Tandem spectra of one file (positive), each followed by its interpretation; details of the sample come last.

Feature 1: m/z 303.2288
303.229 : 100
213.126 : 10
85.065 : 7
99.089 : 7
Composition C18H32NaO2+; not identified further. This ion alone may not settle the call. Retention 5.2 min.

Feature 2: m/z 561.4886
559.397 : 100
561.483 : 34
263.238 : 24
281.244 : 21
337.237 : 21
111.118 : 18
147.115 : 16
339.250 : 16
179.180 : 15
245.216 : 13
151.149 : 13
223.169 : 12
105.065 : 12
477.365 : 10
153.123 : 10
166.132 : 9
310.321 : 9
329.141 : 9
Composition C36H65O4+; not identified further. A better scan would help confirm this. Retention 5.2 min.

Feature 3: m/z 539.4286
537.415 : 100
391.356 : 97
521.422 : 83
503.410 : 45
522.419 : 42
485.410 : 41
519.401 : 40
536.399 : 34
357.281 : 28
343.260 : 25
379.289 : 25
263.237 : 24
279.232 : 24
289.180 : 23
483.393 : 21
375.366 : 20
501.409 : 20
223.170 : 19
Ion formula probably C32H59O6+. A better scan would help confirm this. Retention 5.3 min.

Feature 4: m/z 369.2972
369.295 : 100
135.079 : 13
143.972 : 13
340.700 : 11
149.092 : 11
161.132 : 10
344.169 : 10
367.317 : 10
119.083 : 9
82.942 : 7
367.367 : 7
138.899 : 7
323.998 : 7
Composition C20H42NaO4+; not identified further. This ion alone may not settle the call. Retention 5.3 min.

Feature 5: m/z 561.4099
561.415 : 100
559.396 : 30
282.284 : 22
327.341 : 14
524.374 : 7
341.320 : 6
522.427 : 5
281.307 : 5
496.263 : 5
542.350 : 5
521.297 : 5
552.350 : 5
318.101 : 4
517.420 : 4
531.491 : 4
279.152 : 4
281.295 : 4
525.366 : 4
Ion formula probably C34H57O6+. A better scan would help confirm this. Retention 5.3 min.

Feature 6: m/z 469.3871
415.357 : 100 C28H47O2+ loss of 3 H2O
433.368 : 73 C28H49O3+ loss of 2 H2O
469.381 : 40 precursor
183.145 : 20
301.253 : 17
165.126 : 16 C11H17O+
379.328 : 15
416.374 : 15
434.370 : 14
417.340 : 13
435.373 : 13
280.242 : 13
305.288 : 13
451.377 : 13 C28H51O4+ loss of H2O
349.335 : 12
167.131 : 12
345.236 : 12
467.386 : 11
Ion formula probably C28H53O5+. A better scan would help confirm this. Confidence 0.75. Retention 5.4 min.

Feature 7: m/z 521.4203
521.418 : 100 precursor
503.411 : 57 C32H55O4+ loss of H2O
391.356 : 48 C26H47O2+
504.419 : 35
405.374 : 33 C27H49O2+
111.042 : 26 C6H7O2+
375.364 : 26 C26H47O+
501.395 : 22
392.368 : 19
129.056 : 19 C6H9O3+
379.280 : 19 C23H39O4+
101.058 : 18 C5H9O2+
223.168 : 16 C14H23O2+
179.144 : 15 C12H19O+
467.394 : 14
485.397 : 14 C32H53O3+ loss of 2 H2O
519.405 : 14
161.132 : 12 C12H17+
Ion formula probably C32H57O5+. A better scan would help confirm this. Confidence 0.77. Retention 5.4 min.

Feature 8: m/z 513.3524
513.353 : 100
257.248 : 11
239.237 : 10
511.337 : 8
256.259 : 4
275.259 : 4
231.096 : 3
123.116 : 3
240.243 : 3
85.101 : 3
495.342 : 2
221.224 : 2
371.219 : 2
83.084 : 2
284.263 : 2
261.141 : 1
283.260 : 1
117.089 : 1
Mass differences fit H2O to 495.342. Candidate ion formulas, none certain: C27H49N2O7+ 0.72. If right, neutral C27H48N2O7, [M+H]+. Under C27H49N2O7+: main product ions: 495.342 C27H47N2O6+, 371.219 C18H31N2O6+, 283.260 C18H35O2+, 275.259 C16H35O3+, 261.141 C11H21N2O5+, 257.248 C16H33O2+, 239.237 C16H31O+, 231.096 C9H15N2O5+, 221.224 C16H29+, 123.116 C9H15+, 117.089 C6H13O2+, 85.101 C6H13+, 83.084 C6H11+. Retention 5.4 min.

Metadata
Source: Homo sapiens
Mass spectrometer: maXis
Data set: DrugMetabolism
Keywords: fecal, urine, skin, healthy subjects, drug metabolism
